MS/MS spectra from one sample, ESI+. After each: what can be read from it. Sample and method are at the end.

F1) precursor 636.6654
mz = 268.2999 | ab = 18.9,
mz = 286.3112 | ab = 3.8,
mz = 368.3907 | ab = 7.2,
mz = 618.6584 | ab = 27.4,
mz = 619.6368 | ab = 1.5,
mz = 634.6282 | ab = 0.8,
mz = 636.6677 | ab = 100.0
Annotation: Composition C42H86NO2+; not identified further. Estimated probability 1.00. Elutes at 559 s.
Peak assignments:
  636.6677 = C42H86NO2+ precursor
  619.6368 = C42H83O2+
  368.3907 = C24H50NO+
  286.3112 = C18H40NO+
  268.2999 = C18H38N+

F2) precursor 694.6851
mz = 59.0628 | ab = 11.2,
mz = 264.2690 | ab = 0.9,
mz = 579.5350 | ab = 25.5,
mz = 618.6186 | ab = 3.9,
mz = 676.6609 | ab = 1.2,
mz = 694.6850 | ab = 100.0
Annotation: Likely inorganic or metal-containing ion. Estimated probability 0.80. Elutes at 519 s.

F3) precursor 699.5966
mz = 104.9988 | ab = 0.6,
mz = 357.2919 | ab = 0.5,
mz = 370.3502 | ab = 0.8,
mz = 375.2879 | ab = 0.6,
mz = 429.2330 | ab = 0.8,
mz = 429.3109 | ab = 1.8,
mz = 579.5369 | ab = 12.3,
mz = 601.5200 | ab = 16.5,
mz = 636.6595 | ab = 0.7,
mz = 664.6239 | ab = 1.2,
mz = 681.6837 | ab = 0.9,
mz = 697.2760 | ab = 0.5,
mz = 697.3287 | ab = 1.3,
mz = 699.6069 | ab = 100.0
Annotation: Likely inorganic or metal-containing ion. Estimated probability 0.80. Elutes at 542 s.

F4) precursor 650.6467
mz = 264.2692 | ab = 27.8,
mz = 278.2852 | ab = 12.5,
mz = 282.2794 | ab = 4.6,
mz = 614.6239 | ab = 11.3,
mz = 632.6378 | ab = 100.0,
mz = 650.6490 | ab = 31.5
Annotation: Tentatively the lipid Cer 42:1;O2 (C42H83NO3, [M+H]+). Elutes at 529 s.

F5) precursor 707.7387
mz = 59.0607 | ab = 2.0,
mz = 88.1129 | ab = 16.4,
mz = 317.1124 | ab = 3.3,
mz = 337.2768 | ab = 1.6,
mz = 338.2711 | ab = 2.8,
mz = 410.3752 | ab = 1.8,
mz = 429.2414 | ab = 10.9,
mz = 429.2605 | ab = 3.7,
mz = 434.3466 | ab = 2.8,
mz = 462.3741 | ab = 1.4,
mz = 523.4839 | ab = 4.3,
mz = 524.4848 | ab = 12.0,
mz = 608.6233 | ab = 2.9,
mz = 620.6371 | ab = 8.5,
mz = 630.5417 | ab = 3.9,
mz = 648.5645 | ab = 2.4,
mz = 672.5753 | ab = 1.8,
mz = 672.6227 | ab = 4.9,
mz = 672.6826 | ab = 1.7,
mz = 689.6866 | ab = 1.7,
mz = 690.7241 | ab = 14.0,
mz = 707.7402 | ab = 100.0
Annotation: Low-mass fragments fit 88.1129 C5H14N+, 59.0607 C2H7N2+. Formula: undetermined. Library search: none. Elutes at 530 s.

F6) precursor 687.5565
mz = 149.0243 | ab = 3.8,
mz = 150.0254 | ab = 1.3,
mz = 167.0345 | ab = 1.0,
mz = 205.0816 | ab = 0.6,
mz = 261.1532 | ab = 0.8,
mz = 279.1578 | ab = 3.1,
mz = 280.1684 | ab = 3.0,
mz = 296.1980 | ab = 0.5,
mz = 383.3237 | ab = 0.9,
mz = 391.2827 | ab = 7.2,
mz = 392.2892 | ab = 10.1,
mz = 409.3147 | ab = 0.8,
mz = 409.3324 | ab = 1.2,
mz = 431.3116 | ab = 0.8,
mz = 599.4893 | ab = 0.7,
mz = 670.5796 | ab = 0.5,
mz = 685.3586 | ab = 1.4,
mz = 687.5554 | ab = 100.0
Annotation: Tentative composition C41H76NaO6+. Elutes at 531 s.
Peak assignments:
  687.5554 = C41H76NaO6+ precursor
  431.3116 = C25H44NaO4+
  409.3324 = C25H45O4+
  280.1684 = C16H24O4+•
  167.0345 = C8H7O4+

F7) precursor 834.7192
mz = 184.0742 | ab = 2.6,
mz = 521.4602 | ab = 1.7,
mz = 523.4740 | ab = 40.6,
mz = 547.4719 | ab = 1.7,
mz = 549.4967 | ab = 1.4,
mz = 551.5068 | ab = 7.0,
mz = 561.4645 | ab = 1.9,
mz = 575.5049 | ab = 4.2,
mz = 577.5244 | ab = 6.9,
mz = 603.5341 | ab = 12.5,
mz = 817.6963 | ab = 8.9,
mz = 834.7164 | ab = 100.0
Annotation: C51H96NO7+; most likely C51H92O7 as [M+NH4]+. No structure assigned. Estimated probability 0.81. Elutes at 578 s.
Peak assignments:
  834.7164 = C51H96NO7+ precursor
  817.6963 = C51H93O7+
  603.5341 = C39H71O4+
  575.5049 = C37H67O4+
  547.4719 = C35H63O4+
  523.4740 = C33H63O4+
  184.0742 = C12H10NO+

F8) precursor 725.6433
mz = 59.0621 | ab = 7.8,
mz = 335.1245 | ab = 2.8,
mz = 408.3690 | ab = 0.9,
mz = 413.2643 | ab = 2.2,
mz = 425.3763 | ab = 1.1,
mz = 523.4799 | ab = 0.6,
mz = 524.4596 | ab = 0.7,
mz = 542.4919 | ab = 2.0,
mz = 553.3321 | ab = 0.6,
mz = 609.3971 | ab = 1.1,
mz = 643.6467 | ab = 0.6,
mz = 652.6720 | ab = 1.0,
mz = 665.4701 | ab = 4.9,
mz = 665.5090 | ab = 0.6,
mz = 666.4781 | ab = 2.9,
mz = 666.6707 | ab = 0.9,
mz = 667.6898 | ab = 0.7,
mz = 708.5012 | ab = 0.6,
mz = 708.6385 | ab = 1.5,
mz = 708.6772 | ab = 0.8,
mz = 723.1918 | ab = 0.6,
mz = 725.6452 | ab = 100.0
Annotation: Composition C43H85N2O6+; not identified further. Another ion of the same compound would help confirm this. Elutes at 548 s.

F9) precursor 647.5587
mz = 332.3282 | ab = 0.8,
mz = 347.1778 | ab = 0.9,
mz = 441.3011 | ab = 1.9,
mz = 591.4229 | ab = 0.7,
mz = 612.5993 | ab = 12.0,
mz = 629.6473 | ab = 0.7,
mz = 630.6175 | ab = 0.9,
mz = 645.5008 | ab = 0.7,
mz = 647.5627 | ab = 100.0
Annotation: Tentative composition C39H76NaO5+. Another ion of the same compound would help confirm this. Elutes at 531 s.

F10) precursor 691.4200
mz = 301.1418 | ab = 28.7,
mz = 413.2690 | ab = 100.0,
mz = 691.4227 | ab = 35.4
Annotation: Tentative composition C40H60NaO8+. This scan alone may not settle the call. Estimated probability 0.69. Elutes at 511 s.
Peak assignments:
  691.4227 = C40H60NaO8+ precursor
  413.2690 = C26H37O4+

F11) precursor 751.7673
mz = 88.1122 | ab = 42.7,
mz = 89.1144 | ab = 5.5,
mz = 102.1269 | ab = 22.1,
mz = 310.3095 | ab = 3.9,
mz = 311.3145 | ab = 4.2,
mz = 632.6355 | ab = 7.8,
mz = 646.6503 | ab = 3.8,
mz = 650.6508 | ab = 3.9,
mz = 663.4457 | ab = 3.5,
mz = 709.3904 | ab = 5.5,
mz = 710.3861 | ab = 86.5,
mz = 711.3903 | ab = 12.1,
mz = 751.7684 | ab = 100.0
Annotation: Low-mass fragments fit 102.1269 C6H16N+, 88.1122 C5H14N+. Formula: undetermined. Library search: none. Elutes at 537 s.

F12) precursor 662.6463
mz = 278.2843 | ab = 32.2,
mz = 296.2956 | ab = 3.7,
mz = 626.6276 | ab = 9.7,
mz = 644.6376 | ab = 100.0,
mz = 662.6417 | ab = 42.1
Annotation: Tentatively the lipid Cer 43:2;O2 (C43H83NO3, [M+H]+). Estimated probability 0.59. Elutes at 516 s.
Peak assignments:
  662.6417 = C43H84NO3+ precursor
  644.6376 = C43H82NO2+
  278.2843 = C19H36N+

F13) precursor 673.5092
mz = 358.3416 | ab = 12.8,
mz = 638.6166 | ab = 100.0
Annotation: Likely inorganic or metal-containing ion. Estimated probability 0.80. Elutes at 554 s.

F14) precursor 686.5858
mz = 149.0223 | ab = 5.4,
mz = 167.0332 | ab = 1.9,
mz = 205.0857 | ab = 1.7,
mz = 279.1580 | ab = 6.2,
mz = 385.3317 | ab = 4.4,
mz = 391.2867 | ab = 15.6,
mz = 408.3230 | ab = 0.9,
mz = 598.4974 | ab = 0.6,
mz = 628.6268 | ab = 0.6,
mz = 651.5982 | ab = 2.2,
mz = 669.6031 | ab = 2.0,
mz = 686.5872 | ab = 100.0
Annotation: Likely the lipid Cer 42:2;O2 (C42H81NO3, [M+K]+). Another ion of the same compound would help confirm this. Estimated probability 0.83. Elutes at 508 s.
Peak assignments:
  686.5872 = C42H81KNO3+ precursor
  598.4974 = C37H69KNO2+
  408.3230 = C23H47KNO2+

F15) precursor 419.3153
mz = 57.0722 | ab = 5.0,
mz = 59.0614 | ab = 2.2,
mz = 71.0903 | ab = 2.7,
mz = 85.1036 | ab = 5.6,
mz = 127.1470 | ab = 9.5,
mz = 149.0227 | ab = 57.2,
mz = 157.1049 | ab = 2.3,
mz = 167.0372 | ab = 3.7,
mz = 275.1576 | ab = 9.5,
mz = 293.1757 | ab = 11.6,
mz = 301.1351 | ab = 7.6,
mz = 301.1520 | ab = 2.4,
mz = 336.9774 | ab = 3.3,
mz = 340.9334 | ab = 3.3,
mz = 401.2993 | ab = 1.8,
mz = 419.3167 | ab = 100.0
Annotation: Low-mass fragments fit 127.1470 C9H19+. Candidate ion formulas, none certain: C26H43O4+ (score 0.13, explains 32%). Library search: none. Elutes at 528 s.

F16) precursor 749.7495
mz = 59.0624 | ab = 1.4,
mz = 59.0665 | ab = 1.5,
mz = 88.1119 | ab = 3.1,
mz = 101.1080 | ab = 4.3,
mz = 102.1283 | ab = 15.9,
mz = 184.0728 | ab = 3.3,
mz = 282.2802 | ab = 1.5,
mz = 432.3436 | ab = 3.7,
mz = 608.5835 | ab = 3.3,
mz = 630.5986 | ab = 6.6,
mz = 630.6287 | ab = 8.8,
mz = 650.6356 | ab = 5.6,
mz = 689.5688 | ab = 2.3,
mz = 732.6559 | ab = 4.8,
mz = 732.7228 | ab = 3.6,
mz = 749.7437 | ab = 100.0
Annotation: Precursor loses NH3 to 732.7228. Low-mass fragments fit 102.1283 C6H16N+, 101.1080 C5H13N2+, 88.1119 C5H14N+. Formula: undetermined. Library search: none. Elutes at 509 s.

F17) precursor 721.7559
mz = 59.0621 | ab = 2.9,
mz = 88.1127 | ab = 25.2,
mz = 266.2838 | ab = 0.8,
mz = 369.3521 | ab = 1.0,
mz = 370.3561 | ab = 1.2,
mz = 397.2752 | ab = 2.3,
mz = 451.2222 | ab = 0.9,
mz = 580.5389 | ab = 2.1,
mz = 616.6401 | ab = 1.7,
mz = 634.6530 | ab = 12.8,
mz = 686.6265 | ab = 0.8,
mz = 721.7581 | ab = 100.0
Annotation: Low-mass fragments fit 88.1127 C5H14N+. Candidate ion formulas, none certain: C47H97N2O2+ (score 0.32, explains 57%). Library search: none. Elutes at 539 s.

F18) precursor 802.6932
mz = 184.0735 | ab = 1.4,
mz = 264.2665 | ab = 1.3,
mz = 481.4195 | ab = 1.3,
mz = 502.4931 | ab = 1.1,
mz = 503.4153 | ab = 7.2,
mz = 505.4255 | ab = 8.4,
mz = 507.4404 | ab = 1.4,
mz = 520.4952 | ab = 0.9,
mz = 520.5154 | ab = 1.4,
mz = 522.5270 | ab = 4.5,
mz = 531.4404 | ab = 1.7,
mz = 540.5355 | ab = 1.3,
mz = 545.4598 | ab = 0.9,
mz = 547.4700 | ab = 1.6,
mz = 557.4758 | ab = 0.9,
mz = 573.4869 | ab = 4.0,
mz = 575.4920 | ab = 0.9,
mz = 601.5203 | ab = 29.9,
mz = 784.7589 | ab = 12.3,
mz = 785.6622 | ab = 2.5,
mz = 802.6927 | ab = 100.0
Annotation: Tentative composition C50H92NO6+. Estimated probability 0.88. Elutes at 574 s.
Peak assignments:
  802.6927 = C50H92NO6+ precursor
  785.6622 = C50H89O6+
  601.5203 = C39H69O4+
  573.4869 = C37H65O4+
  547.4700 = C35H63O4+
  540.5355 = C34H70NO3+
  531.4404 = C34H59O4+
  522.5270 = C34H68NO2+
  507.4404 = C32H59O4+
  505.4255 = C32H57O4+
  264.2665 = C18H34N+

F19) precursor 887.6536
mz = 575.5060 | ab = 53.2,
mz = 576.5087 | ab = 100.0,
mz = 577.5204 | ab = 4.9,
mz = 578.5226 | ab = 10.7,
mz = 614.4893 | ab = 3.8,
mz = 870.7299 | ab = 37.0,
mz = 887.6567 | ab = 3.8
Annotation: Tentative composition C55H92KO6+. Elutes at 583 s.
Peak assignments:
  887.6567 = C55H92KO6+ precursor
  577.5204 = C37H69O4+
  576.5087 = C37H68O4+•
  575.5060 = C37H67O4+

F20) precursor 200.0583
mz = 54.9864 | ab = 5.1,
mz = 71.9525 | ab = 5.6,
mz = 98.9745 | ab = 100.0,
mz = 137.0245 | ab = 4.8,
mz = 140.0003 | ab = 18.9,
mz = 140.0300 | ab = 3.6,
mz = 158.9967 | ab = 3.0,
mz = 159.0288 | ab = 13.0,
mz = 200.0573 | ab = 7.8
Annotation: Probably not a sample metabolite as such: calcium adduct ion, CaC7H14NO3+. Estimated probability 0.58. Elutes at 523 s.

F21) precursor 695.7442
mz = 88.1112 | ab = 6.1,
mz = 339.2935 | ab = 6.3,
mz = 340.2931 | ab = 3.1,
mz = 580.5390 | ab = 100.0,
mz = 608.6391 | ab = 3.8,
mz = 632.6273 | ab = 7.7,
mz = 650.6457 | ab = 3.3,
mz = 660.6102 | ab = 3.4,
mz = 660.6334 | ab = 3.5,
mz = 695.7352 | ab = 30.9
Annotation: Likely inorganic or metal-containing ion. Estimated probability 0.80. Elutes at 536 s.

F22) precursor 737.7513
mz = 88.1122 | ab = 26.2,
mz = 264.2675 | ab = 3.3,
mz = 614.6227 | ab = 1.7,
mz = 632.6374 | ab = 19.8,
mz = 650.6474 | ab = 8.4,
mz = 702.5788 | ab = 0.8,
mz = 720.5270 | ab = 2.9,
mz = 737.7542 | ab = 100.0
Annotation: Low-mass fragments fit 88.1122 C5H14N+. Candidate ion formulas, none certain: C47H97N2O3+ (score 0.36, explains 54%). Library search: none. Elutes at 535 s.

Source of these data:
Source: Homo sapiens
Neuropathy: Neuropathy
Method: reversed-phase LC-MS QTOF positive mode
Clinical group: Diabetic
Material: plasma
Title: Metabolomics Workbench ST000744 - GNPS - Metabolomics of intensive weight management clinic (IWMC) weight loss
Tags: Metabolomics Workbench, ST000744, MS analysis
